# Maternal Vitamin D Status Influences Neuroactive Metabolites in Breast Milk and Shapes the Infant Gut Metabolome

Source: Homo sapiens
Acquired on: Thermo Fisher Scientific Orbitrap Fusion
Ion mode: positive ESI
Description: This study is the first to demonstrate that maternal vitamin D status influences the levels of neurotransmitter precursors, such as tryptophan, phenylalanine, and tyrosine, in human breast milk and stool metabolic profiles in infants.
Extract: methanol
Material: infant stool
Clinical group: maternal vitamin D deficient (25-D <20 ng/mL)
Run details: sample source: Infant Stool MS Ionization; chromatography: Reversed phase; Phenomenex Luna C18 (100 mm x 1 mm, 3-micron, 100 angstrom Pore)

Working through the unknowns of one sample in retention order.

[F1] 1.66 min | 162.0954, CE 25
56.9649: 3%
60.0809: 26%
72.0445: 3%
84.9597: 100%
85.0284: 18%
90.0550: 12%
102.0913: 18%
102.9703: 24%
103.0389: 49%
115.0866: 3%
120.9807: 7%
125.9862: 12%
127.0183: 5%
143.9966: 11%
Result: Composition C6H13N2O3+; not identified further. What was isolated is the M+1 isotope of that ion. The spectrum may be mixed.

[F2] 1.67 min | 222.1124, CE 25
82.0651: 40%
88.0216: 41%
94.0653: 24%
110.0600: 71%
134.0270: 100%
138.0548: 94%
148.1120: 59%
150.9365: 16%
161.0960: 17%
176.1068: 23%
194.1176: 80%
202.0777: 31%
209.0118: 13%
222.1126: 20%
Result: Composition C12H16NO3+; not identified further.
Assigned peaks: 82.0651 C5H8N+; 94.0653 C6H8N+; 110.0600 C6H8NO+; 138.0548 C7H8NO2+ (loss of C5H8O); 148.1120 C10H14N+ (loss of C2H2O3); 161.0960 C11H13O+ (loss of CH3NO2); 176.1068 C11H14NO+ (loss of CH2O2); 194.1176 C11H16NO2+ (loss of CO); 222.1126 C12H16NO3+ (precursor)

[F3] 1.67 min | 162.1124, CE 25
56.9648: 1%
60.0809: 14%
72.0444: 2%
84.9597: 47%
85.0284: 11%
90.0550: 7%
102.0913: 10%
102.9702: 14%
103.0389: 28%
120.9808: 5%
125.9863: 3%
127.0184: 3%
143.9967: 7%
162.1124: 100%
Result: Composition C7H16NO3+; not identified further.

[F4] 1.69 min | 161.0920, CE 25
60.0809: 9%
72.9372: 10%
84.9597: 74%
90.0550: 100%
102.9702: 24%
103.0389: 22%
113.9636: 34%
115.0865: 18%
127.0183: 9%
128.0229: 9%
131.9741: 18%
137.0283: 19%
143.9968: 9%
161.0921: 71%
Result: Ion C6H13N2O3+, likely [M+H]+ of C6H12N2O3; structure open.

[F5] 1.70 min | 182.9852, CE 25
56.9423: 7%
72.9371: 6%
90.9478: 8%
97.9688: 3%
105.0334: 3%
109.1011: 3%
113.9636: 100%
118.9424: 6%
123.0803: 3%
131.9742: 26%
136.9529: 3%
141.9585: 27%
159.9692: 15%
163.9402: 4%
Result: Likely inorganic or metal-containing ion. The spectrum may be mixed.

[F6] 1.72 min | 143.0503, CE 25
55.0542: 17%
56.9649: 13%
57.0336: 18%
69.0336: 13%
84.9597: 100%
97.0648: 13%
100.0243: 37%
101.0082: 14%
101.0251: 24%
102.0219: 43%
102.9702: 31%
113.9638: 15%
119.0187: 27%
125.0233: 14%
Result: No annotation. The spectrum may be mixed.

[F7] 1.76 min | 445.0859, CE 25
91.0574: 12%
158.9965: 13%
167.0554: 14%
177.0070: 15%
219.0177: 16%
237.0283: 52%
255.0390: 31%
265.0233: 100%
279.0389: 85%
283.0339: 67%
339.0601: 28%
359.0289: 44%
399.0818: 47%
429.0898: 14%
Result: Mass differences fit CH2O2 to 399.0818, C6H10O5 to 283.0339, C6H12O6 to 265.0233.

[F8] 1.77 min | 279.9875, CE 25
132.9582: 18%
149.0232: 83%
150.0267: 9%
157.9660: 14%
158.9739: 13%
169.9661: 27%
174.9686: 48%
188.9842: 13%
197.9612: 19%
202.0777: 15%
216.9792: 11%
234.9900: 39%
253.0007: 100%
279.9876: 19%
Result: Likely inorganic or metal-containing ion.

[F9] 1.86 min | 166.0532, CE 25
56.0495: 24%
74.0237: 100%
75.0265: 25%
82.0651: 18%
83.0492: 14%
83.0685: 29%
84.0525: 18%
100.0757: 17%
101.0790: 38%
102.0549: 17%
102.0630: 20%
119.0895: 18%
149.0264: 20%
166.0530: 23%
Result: Mass differences fit NH3 to 149.0264. Small ions: 102.0549 C4H8NO2+, 100.0757 C5H10NO+, 74.0237 C2H4NO2+, 56.0495 C3H6N+.

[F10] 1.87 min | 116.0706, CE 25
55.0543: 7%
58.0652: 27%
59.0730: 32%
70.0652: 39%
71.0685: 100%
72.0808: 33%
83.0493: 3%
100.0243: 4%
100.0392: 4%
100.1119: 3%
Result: Ion C5H10NO2+, likely [M+H]+ of C5H9NO2; structure open.
Structure candidates for C5H9NO2 [M+H]+, most likely first: 2-(prop-1-enylamino)acetic acid, CC=CNCC(=O)O 0.39; 2-(prop-1-en-2-ylamino)acetic acid, C=C(C)NCC(=O)O 0.13; 2,2-dimethyl-1,3-oxazolidin-5-one, CC1(C)NCC(=O)O1 0.05; prop-2-enyl 2-aminoacetate, C=CCOC(=O)CN 0.04; not listed 0.39
Assigned peaks: 55.0543 C4H7+ (loss of CH3NO2); 58.0652 C3H8N+ (loss of C2H2O2); 70.0652 C4H8N+ (loss of CH2O2); 72.0808 C4H10N+ (loss of CO2)

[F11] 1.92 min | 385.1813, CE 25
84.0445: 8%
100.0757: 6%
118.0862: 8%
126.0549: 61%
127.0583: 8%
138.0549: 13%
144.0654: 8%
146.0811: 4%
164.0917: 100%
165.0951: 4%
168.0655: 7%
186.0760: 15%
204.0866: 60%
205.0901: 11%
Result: Best ion formula, uncertain: C14H29N2O10+.
Assigned peaks: 84.0445 C4H6NO+; 100.0757 C5H10NO+; 118.0862 C5H12NO2+; 126.0549 C6H8NO2+; 138.0549 C7H8NO2+; 144.0654 C6H10NO3+; 146.0811 C6H12NO3+; 164.0917 C6H14NO4+; 168.0655 C8H10NO3+; 186.0760 C8H12NO4+; 204.0866 C8H14NO5+

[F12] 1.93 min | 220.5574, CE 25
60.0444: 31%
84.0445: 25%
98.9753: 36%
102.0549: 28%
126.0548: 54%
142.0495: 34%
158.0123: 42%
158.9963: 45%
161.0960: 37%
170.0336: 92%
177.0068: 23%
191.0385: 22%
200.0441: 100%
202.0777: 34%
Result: Not annotated.

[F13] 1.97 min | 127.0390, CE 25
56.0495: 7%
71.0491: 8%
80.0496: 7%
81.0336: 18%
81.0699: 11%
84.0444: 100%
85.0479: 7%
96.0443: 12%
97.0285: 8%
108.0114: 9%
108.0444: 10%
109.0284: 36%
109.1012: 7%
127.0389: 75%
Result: Best ion formula, uncertain: C6H7O3+.

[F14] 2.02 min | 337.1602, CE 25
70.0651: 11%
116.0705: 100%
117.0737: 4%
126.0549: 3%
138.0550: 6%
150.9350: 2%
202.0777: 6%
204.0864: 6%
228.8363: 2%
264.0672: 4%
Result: Best ion formula, uncertain: C13H25N2O8+.
Structure candidates for C13H24N2O8 [M+H]+, most likely first: CC(=O)NC1C(O)OC(CO)C(O)C1OC(C)CNCC(=O)O 0.43; not listed 0.57
Assigned peaks: 70.0651 C4H8N+; 116.0705 C5H10NO2+; 138.0550 C7H8NO2+; 204.0864 C8H14NO5+

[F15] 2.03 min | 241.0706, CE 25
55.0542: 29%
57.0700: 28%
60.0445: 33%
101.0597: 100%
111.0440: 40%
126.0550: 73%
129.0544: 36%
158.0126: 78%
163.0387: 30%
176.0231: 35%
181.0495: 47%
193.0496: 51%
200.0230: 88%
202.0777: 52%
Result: Likely multiply charged ion. This ion alone may not settle the call.

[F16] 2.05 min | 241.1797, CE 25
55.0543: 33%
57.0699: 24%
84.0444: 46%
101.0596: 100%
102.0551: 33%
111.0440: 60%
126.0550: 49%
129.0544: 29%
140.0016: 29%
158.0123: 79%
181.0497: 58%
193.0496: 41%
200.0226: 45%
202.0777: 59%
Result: Composition C14H25O3+; not identified further. The spectrum may be mixed.

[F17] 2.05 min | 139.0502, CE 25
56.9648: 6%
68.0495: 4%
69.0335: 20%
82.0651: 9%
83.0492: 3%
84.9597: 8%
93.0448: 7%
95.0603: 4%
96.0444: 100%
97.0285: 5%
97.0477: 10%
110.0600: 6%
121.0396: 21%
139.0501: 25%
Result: Ion C6H7N2O2+, likely [M+H]+ of C6H6N2O2; structure open. The spectrum may be mixed.
Assigned peaks: 68.0495 C4H6N+ (loss of C2HNO2); 69.0335 C4H5O+ (loss of C2H2N2O); 93.0448 C5H5N2+ (loss of CH2O2); 96.0444 C5H6NO+ (loss of HNCO); 97.0285 C5H5O2+ (loss of CH2N2); 121.0396 C6H5N2O+ (loss of H2O); 139.0501 C6H7N2O2+ (precursor)

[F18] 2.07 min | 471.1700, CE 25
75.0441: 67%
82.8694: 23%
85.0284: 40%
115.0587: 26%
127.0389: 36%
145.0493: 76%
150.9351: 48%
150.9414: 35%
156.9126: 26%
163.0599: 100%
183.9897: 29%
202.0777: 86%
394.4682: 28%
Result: Best ion formula, uncertain: C18H31O14+.
Assigned peaks: 75.0441 C3H7O2+; 85.0284 C4H5O2+; 127.0389 C6H7O3+; 145.0493 C6H9O4+; 163.0599 C6H11O5+; 202.0777 C16H10+•

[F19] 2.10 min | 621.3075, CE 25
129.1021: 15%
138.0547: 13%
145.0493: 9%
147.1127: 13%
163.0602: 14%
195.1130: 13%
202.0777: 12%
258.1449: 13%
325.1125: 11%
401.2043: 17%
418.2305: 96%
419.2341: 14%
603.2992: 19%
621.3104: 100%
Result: Small ions: 163.0602 C6H11O5+, 147.1127 C6H15N2O2+, 138.0547 C7H8NO2+, 129.1021 C6H13N2O+. Commonly read as 163.0602 (hexose oxonium), though other structures fit.

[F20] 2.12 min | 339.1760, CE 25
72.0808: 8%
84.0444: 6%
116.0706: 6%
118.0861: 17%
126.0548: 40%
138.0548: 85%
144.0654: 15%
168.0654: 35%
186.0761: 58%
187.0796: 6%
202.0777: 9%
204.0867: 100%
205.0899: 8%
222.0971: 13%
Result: Small ions: 144.0654 C6H10NO3+, 138.0548 C7H8NO2+, 126.0548 C6H8NO2+, 118.0861 C5H12NO2+, 116.0706 C5H10NO2+, 84.0444 C4H6NO+, 72.0808 C4H10N+.

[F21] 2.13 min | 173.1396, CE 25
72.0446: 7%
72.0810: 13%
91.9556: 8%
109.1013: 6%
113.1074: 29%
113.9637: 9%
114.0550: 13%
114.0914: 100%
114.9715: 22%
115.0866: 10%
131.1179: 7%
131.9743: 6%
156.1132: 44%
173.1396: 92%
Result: [M+H]+ of C7H16N4O, probably Acetylagmatine, CC(=O)NCCCCNC(=N)N. Likely class: Carboxylic acids and derivatives.
Structure candidates for C7H16N4O [M+H]+, most likely first: Acetylagmatine, CC(=O)NCCCCNC(=N)N 0.77; not listed 0.23
Assigned peaks: 72.0446 C3H6NO+; 72.0810 C4H10N+; 113.1074 C6H13N2+ (loss of CH4N2O); 114.0914 C6H12NO+ (loss of CH5N3); 115.0866 C5H11N2O+ (loss of C2H6N2); 131.1179 C6H15N2O+ (loss of CH2N2); 156.1132 C7H14N3O+ (loss of NH3); 173.1396 C7H17N4O+ (precursor)

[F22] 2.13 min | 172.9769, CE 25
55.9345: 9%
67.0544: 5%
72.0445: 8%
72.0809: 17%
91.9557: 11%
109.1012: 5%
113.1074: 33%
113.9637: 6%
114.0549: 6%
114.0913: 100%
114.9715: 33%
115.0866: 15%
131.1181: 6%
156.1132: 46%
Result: Likely inorganic or metal-containing ion. A better scan would help confirm this. The spectrum may be mixed.

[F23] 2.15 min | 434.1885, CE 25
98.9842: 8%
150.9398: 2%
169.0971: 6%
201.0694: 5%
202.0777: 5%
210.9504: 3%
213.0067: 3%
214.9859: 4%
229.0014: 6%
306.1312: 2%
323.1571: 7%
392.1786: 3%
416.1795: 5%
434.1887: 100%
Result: Ion C17H32N5O4S2+, likely [M+H]+ of C17H31N5O4S2; structure open. A better scan would help confirm this.
Assigned peaks: 169.0971 C8H13N2O2+; 213.0067 C6H5N4O3S+; 229.0014 C12H7NS2+•; 306.1312 C12H24N3O2S2+; 323.1571 C12H27N4O2S2+; 392.1786 C15H30N5O3S2+ (loss of C2H2O); 416.1795 C17H30N5O3S2+ (loss of H2O); 434.1887 C17H32N5O4S2+ (precursor)

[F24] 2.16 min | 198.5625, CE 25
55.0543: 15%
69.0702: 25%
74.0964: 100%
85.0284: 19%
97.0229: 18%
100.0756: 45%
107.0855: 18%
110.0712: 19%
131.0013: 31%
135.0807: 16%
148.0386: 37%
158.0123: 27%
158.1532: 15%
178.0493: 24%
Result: No confident match or formula. The spectrum may be mixed.

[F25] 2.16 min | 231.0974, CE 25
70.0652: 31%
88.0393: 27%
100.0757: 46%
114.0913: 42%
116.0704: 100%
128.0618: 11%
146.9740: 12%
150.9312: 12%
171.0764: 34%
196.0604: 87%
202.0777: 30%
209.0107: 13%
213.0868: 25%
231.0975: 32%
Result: Tentatively Aspartyl-proline, NC(CC(=O)O)C(=O)N1CCCC1C(=O)O or a related isomer (C9H14N2O5, [M+H]+). Likely class: Carboxylic acids and derivatives.
Structure candidates for C9H14N2O5 [M+H]+, most likely first: Aspartyl-proline, NC(CC(=O)O)C(=O)N1CCCC1C(=O)O 0.49; not listed 0.51
Assigned peaks: 70.0652 C4H8N+; 88.0393 C3H6NO2+; 100.0757 C5H10NO+; 114.0913 C6H12NO+; 116.0704 C5H10NO2+; 171.0764 C7H11N2O3+ (loss of C2H4O2); 196.0604 C9H10NO4+ (loss of H2O + NH3); 213.0868 C9H13N2O4+ (loss of H2O); 231.0975 C9H15N2O5+ (precursor)

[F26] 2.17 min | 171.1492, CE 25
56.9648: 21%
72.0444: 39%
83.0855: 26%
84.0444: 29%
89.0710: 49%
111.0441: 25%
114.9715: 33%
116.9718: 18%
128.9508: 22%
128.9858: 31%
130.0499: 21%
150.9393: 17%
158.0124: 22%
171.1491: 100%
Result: Best ion formula, uncertain: C9H19N2O+. The spectrum may be mixed.

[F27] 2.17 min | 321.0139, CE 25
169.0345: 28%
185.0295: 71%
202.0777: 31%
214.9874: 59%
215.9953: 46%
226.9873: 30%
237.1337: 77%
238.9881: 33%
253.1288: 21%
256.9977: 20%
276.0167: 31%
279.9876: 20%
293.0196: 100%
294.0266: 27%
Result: Mass differences fit CO to 293.0196, CH2O2 + H2O to 256.9977.

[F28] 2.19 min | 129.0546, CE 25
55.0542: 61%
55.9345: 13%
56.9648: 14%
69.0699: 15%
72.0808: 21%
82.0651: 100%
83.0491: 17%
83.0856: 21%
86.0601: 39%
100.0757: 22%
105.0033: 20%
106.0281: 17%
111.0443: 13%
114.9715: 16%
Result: Ion C6H9O3+, likely [M+H]+ of C6H8O3; structure open. Much of the strong signal is not assigned to this ion.

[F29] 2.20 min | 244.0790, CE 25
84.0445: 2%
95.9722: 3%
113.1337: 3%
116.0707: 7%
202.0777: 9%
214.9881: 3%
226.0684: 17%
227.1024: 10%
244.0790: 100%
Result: Ion C8H15NNaO6+, likely [M+Na]+ of C8H15NO6; structure open.
Structure candidates for C8H15NO6 [M+Na]+, most likely first: N-acetylglucosamine, CC(=O)NC1C(O)OC(CO)C(O)C1O 0.23; CC(=O)NC1C(O)C(O)OC(CO)C1O 0.04; not listed 0.73
Assigned peaks: 84.0445 C4H6NO+; 116.0707 C5H10NO2+; 226.0684 C8H13NNaO5+ (loss of H2O); 244.0790 C8H15NNaO6+ (precursor)
